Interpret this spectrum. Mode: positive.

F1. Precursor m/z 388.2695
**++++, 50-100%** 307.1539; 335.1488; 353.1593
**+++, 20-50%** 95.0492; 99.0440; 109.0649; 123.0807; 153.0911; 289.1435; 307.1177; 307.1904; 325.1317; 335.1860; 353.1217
Best ion formula, uncertain: C20H38NO6+. This scan alone may not settle the call. tR 5.4 min.

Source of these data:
Source given for the study: environmental samples
Acquired on: Q Exactive
Study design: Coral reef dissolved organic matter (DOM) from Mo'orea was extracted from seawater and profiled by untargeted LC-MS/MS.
Method: Q Exactive LC-MS/MS, PPL extract
Material: seawater DOM (PPL extract)
Setting: coral reef, Mo'orea
Project: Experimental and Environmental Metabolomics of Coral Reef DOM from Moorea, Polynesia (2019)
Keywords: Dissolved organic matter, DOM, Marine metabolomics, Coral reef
